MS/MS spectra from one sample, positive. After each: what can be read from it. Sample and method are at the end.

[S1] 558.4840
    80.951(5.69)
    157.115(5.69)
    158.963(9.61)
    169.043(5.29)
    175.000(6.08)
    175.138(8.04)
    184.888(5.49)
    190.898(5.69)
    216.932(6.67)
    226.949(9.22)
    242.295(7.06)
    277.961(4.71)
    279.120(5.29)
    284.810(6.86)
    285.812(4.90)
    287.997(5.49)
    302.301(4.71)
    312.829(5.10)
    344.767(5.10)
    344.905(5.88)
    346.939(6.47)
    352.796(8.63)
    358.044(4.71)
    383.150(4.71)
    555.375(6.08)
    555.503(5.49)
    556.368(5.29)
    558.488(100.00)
Best ion formula, uncertain: C34H65NNaO3+. This ion alone may not settle the call. Retention time: 556 s.

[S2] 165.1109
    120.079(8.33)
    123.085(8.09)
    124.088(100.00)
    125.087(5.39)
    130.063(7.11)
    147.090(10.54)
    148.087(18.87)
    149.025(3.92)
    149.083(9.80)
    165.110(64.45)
Best ion formula, uncertain: C6H14N4Na+. This ion alone may not settle the call. Retention time: 557 s.

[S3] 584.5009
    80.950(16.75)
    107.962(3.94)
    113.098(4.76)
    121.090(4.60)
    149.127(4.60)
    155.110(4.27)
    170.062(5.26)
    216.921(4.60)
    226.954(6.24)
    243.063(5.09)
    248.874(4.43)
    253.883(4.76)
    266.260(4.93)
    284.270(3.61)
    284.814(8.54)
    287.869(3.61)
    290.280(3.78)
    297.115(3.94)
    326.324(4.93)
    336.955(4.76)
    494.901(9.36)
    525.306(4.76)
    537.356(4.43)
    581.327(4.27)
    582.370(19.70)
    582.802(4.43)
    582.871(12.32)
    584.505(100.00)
Ion formula C36H67NNaO3+; adduct and structure open. This ion alone may not settle the call. Retention time: 560 s.

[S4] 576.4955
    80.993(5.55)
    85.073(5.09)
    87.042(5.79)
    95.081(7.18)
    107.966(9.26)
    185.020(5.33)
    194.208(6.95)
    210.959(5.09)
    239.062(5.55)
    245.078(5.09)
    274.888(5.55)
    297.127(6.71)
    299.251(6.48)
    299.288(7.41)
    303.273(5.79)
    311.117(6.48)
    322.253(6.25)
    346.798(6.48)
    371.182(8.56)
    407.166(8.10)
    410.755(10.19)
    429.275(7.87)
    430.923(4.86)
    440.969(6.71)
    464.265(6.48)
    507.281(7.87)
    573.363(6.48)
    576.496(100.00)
Ion formula C34H67NNaO4+; adduct and structure open. This ion alone may not settle the call. Retention time: 563 s.

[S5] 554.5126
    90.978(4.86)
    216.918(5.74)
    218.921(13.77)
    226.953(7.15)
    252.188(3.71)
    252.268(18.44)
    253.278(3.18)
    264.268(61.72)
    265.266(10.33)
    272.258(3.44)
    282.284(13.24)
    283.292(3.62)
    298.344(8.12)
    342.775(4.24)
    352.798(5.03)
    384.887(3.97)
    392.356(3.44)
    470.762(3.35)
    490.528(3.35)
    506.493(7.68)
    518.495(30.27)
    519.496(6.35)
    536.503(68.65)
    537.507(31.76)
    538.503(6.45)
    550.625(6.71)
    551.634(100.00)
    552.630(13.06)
Ion formula C34H68NO4+; adduct and structure open. A better scan would help confirm this. Retention time: 564 s.

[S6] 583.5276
    80.948(8.86)
    97.101(6.14) <C7H13+>
    99.118(8.86) <C7H15+>
    121.102(5.68) <C9H13+>
    123.115(9.77)
    163.139(7.04)
    177.017(7.04)
    177.162(5.91)
    184.867(6.37)
    184.890(15.91)
    186.096(6.59)
    213.979(10.00)
    247.252(6.37)
    253.923(5.91)
    255.242(5.91)
    265.253(45.24) <C18H33O+>
    282.793(7.73)
    283.263(100.00) <C18H35O2+>
    284.294(7.04)
    323.930(7.28)
    335.062(9.09)
    345.224(6.14)
    415.119(6.14)
    514.991(7.50)
    529.499(10.46) <C36H65O2+ loss of 3 H2O>
    548.533(6.59)
    552.445(11.59)
    581.360(9.32)
Likely formula C36H70O5 ([M+H]+, ion C36H71O5+). A better scan would help confirm this. Retention time: 564 s.
Ranked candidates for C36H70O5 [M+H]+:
12-(12-hydroxyoctadecanoyloxy)octadecanoic acid, CCCCCCC(O)CCCCCCCCCCC(=O)OC(CCCCCC)CCCCCCCCCCC(=O)O (0.31)
12-(7-hydroxyoctadecanoyloxy)octadecanoic acid, CCCCCCCCCCCC(O)CCCCCC(=O)OC(CCCCCC)CCCCCCCCCCC(=O)O (0.09)
2-(2-hexadecanoyloxyethoxy)ethyl hexadecanoate, CCCCCCCCCCCCCCCC(=O)OCCOCCOC(=O)CCCCCCCCCCCCCCC (0.04)
none of these (0.56)

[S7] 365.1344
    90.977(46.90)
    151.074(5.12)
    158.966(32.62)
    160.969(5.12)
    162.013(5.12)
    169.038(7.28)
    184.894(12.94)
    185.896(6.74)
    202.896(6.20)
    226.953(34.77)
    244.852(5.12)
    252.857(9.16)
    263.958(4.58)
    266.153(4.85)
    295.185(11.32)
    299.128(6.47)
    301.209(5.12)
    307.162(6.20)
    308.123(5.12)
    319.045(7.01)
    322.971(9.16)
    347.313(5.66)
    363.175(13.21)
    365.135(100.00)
Best ion formula, uncertain: C20H22NaO5+. A better scan would help confirm this. Some main peaks are unassigned, so the spectrum may be mixed. Retention time: 565 s.

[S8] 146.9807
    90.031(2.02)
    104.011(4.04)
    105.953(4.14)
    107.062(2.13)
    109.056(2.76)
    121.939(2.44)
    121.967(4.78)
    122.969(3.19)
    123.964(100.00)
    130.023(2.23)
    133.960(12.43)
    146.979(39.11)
Likely inorganic or metal-containing ion. Retention time: 566 s.

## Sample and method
Source: Homo sapiens
Mass spectrometer: impact
Study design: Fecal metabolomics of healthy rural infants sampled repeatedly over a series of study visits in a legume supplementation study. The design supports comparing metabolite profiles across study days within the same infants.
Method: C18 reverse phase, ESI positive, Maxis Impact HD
Extract: ethanol-water (9:1)
Time: day 6
Material: feces
Clinical group: healthy
Dataset: Malawi Legume Study
Keywords: Stool, metabolomics
Repository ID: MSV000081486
